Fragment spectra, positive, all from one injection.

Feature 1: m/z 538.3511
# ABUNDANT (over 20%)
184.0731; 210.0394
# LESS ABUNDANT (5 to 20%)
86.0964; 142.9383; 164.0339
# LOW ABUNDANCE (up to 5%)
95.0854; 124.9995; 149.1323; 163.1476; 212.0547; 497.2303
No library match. Formula candidates: C26H53NO8P+ (91% of fragment height); C33H48NO5+ (87% of fragment height). Fragments with one fitting formula: 86.0964 C5H12N+. Eluted at 420 s.

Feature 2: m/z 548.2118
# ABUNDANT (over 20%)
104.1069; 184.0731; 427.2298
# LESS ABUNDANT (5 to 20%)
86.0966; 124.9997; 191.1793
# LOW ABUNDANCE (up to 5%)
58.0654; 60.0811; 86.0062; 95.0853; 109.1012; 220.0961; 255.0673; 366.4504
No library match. No formula scored well. Fragments with one fitting formula: 104.1069 C5H14NO+, 86.0966 C5H12N+. Possible markers: 104.1069 (choline). Eluted at 399 s.

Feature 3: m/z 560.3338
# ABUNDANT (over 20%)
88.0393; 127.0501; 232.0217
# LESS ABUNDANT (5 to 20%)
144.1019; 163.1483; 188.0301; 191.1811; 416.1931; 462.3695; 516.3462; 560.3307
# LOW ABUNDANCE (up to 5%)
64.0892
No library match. No formula scored well. Fragments with one fitting formula: 163.1483 C12H19+, 144.1019 C7H14NO2+, 127.0501 C5H7N2O2+, 88.0393 C3H6NO2+. Eluted at 411 s.

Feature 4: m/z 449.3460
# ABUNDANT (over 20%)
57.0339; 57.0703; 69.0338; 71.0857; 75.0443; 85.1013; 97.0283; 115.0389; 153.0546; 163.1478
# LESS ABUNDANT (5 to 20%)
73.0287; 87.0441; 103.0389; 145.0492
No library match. Formula candidates: C24H49O7+ (100% of fragment height). Top candidate: [M+H]+ of C24H48O7. Under C24H49O7+: fragment formulas: 163.1478 C12H19+, 153.0546 C8H9O3+, 145.0492 C6H9O4+, 115.0389 C5H7O3+, 103.0389 C4H7O3+, 97.0283 C5H5O2+, 87.0441 C4H7O2+, 85.1013 C6H13+, 75.0443 C3H7O2+, 73.0287 C3H5O2+, 71.0857 C5H11+, 69.0338 C4H5O+, 57.0703 C4H9+, 57.0339 C3H5O+. Eluted at 408 s.

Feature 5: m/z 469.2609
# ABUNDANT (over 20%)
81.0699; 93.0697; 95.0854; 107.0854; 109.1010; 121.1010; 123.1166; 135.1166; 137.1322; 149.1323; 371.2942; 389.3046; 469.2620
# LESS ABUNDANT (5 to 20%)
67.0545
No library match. Formula candidates: C25H41O6S+ (100% of fragment height). Under C25H41O6S+: fragments: 389.3046 C25H41O3+, 371.2942 C25H39O2+, 149.1323 C11H17+, 137.1322 C10H17+, 135.1166 C10H15+, 123.1166 C9H15+, 121.1010 C9H13+, 109.1010 C8H13+, 107.0854 C8H11+, 95.0854 C7H11+, 93.0697 C7H9+, 81.0699 C6H9+, 67.0545 C5H7+. Neutral losses: SO3 to 389.3046. Eluted at 382 s.

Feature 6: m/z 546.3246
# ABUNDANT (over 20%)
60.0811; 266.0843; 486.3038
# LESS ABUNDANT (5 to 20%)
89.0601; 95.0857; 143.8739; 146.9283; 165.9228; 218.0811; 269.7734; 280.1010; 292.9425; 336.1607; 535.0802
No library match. No formula scored well. Neutral losses: C2H4O2 to 486.3038. Fragments with one fitting formula: 95.0857 C7H11+, 89.0601 C4H9O2+, 60.0811 C3H10N+. Eluted at 416 s.

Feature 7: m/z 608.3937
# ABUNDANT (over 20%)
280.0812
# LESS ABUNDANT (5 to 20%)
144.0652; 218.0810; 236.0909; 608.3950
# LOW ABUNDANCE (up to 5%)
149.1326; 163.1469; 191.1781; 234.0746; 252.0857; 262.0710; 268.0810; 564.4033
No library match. Formula candidates: C37H54NO6+ (80% of fragment height). Under C37H54NO6+: assigned ions: 564.4033 C36H54NO4+, 280.0812 C13H14NO6+, 236.0909 C12H14NO4+, 218.0810 C12H12NO3+, 144.0652 C6H10NO3+. Eluted at 375 s.

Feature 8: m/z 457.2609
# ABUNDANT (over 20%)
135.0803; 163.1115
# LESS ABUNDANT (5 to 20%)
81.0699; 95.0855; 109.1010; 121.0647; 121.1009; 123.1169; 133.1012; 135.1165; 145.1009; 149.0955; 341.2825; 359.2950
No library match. Formula candidates: C24H41O6S+ (96% of fragment height). Under C24H41O6S+: peaks explained: 359.2950 C24H39O2+, 163.1115 C11H15O+, 149.0955 C10H13O+, 145.1009 C11H13+, 135.1165 C10H15+, 135.0803 C9H11O+, 133.1012 C10H13+, 123.1169 C9H15+, 121.1009 C9H13+, 121.0647 C8H9O+, 109.1010 C8H13+, 95.0855 C7H11+, 81.0699 C6H9+. Eluted at 392 s.

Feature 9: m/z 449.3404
# ABUNDANT (over 20%)
81.0699 [C6H9+]; 95.0854 [C7H11+]; 107.0856 [C8H11+]; 109.1012 [C8H13+]; 121.1013 [C9H13+]; 123.0438 [C7H7O2+]; 149.1324 [C11H17+]; 163.1479 [C12H19+]; 449.3422 [C31H45O2+ (precursor)]
# LESS ABUNDANT (5 to 20%)
105.0696 [C8H9+]; 119.0856 [C9H11+]; 135.1168 [C10H15+]; 147.1165 [C11H15+]; 191.1787 [C14H23+]
Ion formula probably C31H45O2+. Class: Prenol lipids. Confidence 0.89. Eluted at 373 s.

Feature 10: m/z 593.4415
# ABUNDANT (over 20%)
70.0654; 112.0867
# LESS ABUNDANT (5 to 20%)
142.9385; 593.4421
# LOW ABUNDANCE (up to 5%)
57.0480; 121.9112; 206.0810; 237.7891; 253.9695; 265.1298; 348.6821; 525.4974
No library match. No formula scored well. Fragments with one fitting formula: 112.0867 C5H10N3+, 70.0654 C4H8N+. Possible markers: 70.0654 (proline immonium). Eluted at 406 s.

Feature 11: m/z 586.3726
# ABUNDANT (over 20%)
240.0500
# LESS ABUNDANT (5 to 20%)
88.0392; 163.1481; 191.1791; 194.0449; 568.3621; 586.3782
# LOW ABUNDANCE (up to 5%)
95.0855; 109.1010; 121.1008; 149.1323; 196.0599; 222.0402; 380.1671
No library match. Formula candidates: C34H52NO7+ (86% of fragment height); C27H57NO10P+ (90% of fragment height). Top candidate: [M+H]+ of C34H51NO7. Under C34H52NO7+: main product ions: 568.3621 C34H50NO6+, 240.0500 C10H10NO6+, 194.0449 C9H8NO4+, 191.1791 C14H23+, 163.1481 C12H19+, 95.0855 C7H11+, 88.0392 C3H6NO2+. Eluted at 378 s.

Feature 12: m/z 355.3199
# ABUNDANT (over 20%)
57.0703 [C4H9+]; 71.0858 [C5H11+]; 81.0699 [C6H9+]; 85.1012 [C6H13+]; 95.0854 [C7H11+]; 355.3210 [C22H43O3+ (precursor)]
# LESS ABUNDANT (5 to 20%)
57.0339 [C3H5O+]; 67.0545 [C5H7+]; 69.0701 [C5H9+]; 83.0855 [C6H11+]; 97.1011 [C7H13+]; 109.1010 [C8H13+]; 111.1166 [C8H15+]; 123.1166 [C9H15+]
Ion C22H43O3+, likely [M+H-H2O]+ of C22H44O4; structure open. Class: Glycerolipids. Confidence 0.73. Eluted at 391 s.

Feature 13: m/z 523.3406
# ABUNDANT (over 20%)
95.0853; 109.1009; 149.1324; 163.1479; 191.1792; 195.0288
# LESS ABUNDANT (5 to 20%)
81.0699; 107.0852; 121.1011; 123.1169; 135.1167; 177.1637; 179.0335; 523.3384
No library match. Formula candidates: C33H47O5+ (94% of fragment height). Under C33H47O5+: peaks explained: 195.0288 C9H7O5+, 191.1792 C14H23+, 179.0335 C9H7O4+, 177.1637 C13H21+, 163.1479 C12H19+, 149.1324 C11H17+, 135.1167 C10H15+, 123.1169 C9H15+, 121.1011 C9H13+, 109.1009 C8H13+, 107.0852 C8H11+, 95.0853 C7H11+, 81.0699 C6H9+. Eluted at 377 s.

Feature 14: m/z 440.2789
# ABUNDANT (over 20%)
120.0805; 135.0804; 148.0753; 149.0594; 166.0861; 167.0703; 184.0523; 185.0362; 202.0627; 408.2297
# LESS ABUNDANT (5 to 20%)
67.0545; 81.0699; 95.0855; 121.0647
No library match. No formula scored well. Fragments with one fitting formula: 135.0804 C9H11O+, 121.0647 C8H9O+, 120.0805 C8H10N+, 95.0855 C7H11+, 81.0699 C6H9+, 67.0545 C5H7+. Possible markers: 120.0805 (phenylalanine immonium). Eluted at 423 s.

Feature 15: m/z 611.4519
# ABUNDANT (over 20%)
70.0654 [C4H8N+]; 112.0868 [C5H10N3+]
# LESS ABUNDANT (5 to 20%)
265.1301 [C12H17N4O3+]; 282.0026; 611.4579 [C36H59N4O4+ (precursor)]
# LOW ABUNDANCE (up to 5%)
61.9323; 132.9998; 276.8157
Ion formula probably C36H59N4O4+. Confidence 0.60. Eluted at 413 s.

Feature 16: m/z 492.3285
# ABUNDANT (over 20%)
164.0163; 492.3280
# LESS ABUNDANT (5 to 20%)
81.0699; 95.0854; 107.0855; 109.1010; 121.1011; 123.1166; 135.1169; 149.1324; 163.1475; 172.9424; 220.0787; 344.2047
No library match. No formula scored well. Fragments with one fitting formula: 163.1475 C12H19+, 149.1324 C11H17+, 135.1169 C10H15+, 123.1166 C9H15+, 121.1011 C9H13+, 109.1010 C8H13+, 107.0855 C8H11+, 95.0854 C7H11+, 81.0699 C6H9+. Eluted at 415 s.

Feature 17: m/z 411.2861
# ABUNDANT (over 20%)
57.0703 [C4H9+]; 71.0858 [C5H11+]; 75.0443 [C3H7O2+]; 85.1012 [C6H13+]; 112.9997 [CH6O4P+]; 161.0960 [C11H13O+]
# LESS ABUNDANT (5 to 20%)
57.0340 [C3H5O+]; 97.1011 [C7H13+]; 135.0804 [C9H11O+]
# LOW ABUNDANCE (up to 5%)
69.0703 [C5H9+]; 83.0857 [C6H11+]; 95.0492 [C6H7O+]; 179.0697; 411.2888 [C20H44O6P+ (precursor)]
[M+H]+ of C20H43O6P; a weak lead is mlpa(O-16:0), CCCCCCCCCCCCCCCCOCC(O)COP(=O)(O)OC or something close to it. Class: Glycerophospholipids. Confidence 0.61. Eluted at 396 s.
Ranked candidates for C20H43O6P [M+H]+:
- mlpa(O-16:0), CCCCCCCCCCCCCCCCOCC(O)COP(=O)(O)OC: 0.61
- not listed: 0.39

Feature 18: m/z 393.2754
# ABUNDANT (over 20%)
393.2765 [C25H38NaO2+ (precursor)]
# LESS ABUNDANT (5 to 20%)
80.9910; 81.0696 [C6H9+]; 95.0855 [C7H11+]; 105.0695 [C8H9+]; 121.1009 [C9H13+]; 147.0801 [C10H11O+]; 163.1477 [C12H19+]; 173.1311; 239.1471; 249.1643; 264.9735; 375.1940
# LOW ABUNDANCE (up to 5%)
69.0698 [C5H9+]
Ion formula probably C25H38NaO2+. Another ion of the same compound would help confirm this. Confidence 0.72. Eluted at 385 s.

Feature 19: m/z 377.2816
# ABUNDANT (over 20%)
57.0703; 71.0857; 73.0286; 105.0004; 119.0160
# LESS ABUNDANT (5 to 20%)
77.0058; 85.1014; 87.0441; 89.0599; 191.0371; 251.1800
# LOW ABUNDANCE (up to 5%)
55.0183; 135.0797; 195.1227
The ion is C25H38NaO+. Another ion of the same compound would help confirm this. Much of the strong signal is not assigned to this ion. Eluted at 428 s.

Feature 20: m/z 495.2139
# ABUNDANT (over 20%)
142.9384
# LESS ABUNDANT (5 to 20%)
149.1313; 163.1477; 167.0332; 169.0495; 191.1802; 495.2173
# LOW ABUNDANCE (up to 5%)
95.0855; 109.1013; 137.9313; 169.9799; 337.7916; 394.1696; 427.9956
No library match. No formula scored well. Fragments with one fitting formula: 169.0495 C8H9O4+, 163.1477 C12H19+. Eluted at 416 s.

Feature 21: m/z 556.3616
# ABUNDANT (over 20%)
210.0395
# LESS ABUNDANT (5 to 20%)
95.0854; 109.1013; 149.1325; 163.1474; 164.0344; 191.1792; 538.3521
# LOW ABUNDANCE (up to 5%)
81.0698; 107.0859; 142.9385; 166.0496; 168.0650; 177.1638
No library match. Formula candidates: C33H50NO6+ (87% of fragment height); C26H55NO9P+ (87% of fragment height). Under C33H50NO6+: fragment formulas: 538.3521 C33H48NO5+, 210.0395 C9H8NO5+, 191.1792 C14H23+, 166.0496 C8H8NO3+, 164.0344 C8H6NO3+, 163.1474 C12H19+, 149.1325 C11H17+, 109.1013 C8H13+, 95.0854 C7H11+, 81.0698 C6H9+. Eluted at 436 s.

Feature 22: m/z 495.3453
# ABUNDANT (over 20%)
135.1167 [C10H15+]; 142.9384; 149.1323 [C11H17+]; 163.1480 [C12H19+]; 169.0493 [C8H9O4+]; 191.1791 [C14H23+]; 495.3455 [C32H47O4+ (precursor)]
# LESS ABUNDANT (5 to 20%)
81.0699 [C6H9+]; 95.0854 [C7H11+]; 107.0854 [C8H11+]; 109.1011 [C8H13+]; 121.1010 [C9H13+]; 123.1166 [C9H15+]; 217.1949 [C16H25+]
Ion formula probably C32H47O4+. Confidence 0.66. Eluted at 395 s.

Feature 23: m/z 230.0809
# ABUNDANT (over 20%)
202.0861 [C12H12NO2+]; 230.0809 [C13H12NO3+ (precursor)]
# LESS ABUNDANT (5 to 20%)
127.0324; 174.0909 [C11H12NO+]
# LOW ABUNDANCE (up to 5%)
60.0811; 86.0598; 124.0870; 145.1014; 148.0867; 186.1058; 196.1461
Ion formula probably C13H12NO3+. Confidence 0.72. Eluted at 440 s.

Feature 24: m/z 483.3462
# ABUNDANT (over 20%)
95.0857 [C7H11+]; 114.0912; 139.0385 [C7H7O3+]; 149.1324 [C11H17+]; 163.1480 [C12H19+]; 191.1793 [C14H23+]
# LESS ABUNDANT (5 to 20%)
81.0698 [C6H9+]; 107.0855 [C8H11+]; 109.1011 [C8H13+]; 121.1006 [C9H13+]; 123.1167 [C9H15+]; 135.1167 [C10H15+]; 153.0543 [C8H9O3+]; 465.3362 [C31H45O3+]
Ion formula probably C31H47O4+. A better scan would help confirm this. Confidence 0.78. Eluted at 408 s.

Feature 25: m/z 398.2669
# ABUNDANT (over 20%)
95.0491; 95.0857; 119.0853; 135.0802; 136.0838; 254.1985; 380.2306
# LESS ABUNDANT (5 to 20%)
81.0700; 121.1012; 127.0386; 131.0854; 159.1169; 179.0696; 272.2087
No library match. No formula scored well. Fragments with one fitting formula: 159.1169 C12H15+, 135.0802 C9H11O+, 131.0854 C10H11+, 121.1012 C9H13+, 119.0853 C9H11+, 95.0857 C7H11+, 95.0491 C6H7O+, 81.0700 C6H9+. Eluted at 445 s.

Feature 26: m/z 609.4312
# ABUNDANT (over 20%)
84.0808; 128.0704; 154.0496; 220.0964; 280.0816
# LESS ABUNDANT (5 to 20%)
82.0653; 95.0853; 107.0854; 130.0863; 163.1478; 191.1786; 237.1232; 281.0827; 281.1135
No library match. Formula candidates: C30H61N2O10+ (97% of fragment height). Fragments with one fitting formula: 163.1478 C12H19+, 154.0496 C7H8NO3+, 130.0863 C6H12NO2+, 128.0704 C6H10NO2+, 107.0854 C8H11+, 95.0853 C7H11+, 84.0808 C5H10N+, 82.0653 C5H8N+. Possible markers: 84.0808 (lysine or pipecolate immonium). Eluted at 376 s.

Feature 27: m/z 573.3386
# ABUNDANT (over 20%)
57.0703 [C4H9+]; 71.0857 [C5H11+]; 75.0442 [C3H7O2+]; 81.0335 [C5H5O+]; 85.1012 [C6H13+]; 98.9840 [H4O4P+]; 109.0283 [C6H5O2+]; 163.0596 [C6H11O5+]; 261.0367 [C6H14O9P+]
# LESS ABUNDANT (5 to 20%)
57.0339 [C3H5O+]; 127.0387 [C6H7O3+]; 155.0105 [C3H8O5P+]; 173.0208 [C3H10O6P+]; 313.3093 [C20H41O2+]
Tentatively the lipid LPI O-17:0 (C26H53O11P, [M+H]+). Confidence 0.73. Eluted at 373 s.

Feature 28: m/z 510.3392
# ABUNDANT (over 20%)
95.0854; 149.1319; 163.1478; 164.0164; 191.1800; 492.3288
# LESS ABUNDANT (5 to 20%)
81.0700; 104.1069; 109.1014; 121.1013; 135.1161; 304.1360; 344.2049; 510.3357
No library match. Formula candidates: C26H49NNaO7+ (93% of fragment height); C32H48NO2S+ (93% of fragment height). Top candidate: [M+Na]+ of C26H49NO7. Under C26H49NNaO7+: peaks explained: 492.3288 C26H47NNaO6+, 304.1360 C11H23NNaO7+, 191.1800 C14H23+, 164.0164 C2H7NNaO6+, 163.1478 C12H19+, 149.1319 C11H17+, 135.1161 C10H15+, 121.1013 C9H13+, 109.1014 C8H13+, 104.1069 C5H14NO+, 95.0854 C7H11+, 81.0700 C6H9+. Neutral losses: H2O to 492.3288. Eluted at 416 s.

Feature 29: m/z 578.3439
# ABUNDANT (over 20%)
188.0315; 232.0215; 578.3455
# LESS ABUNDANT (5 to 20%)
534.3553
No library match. Formula candidates: C28H53NO9P+ (96% of fragment height). Top candidate: [M+H]+ of C28H52NO9P. Under C28H53NO9P+: peaks explained: 534.3553 C27H53NO7P+, 232.0215 C4H11NO8P+, 188.0315 C3H11NO6P+. Neutral losses: CO2 to 534.3553. Eluted at 388 s.

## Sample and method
Source given for the study: environmental samples
Instrument: Q Exactive
Study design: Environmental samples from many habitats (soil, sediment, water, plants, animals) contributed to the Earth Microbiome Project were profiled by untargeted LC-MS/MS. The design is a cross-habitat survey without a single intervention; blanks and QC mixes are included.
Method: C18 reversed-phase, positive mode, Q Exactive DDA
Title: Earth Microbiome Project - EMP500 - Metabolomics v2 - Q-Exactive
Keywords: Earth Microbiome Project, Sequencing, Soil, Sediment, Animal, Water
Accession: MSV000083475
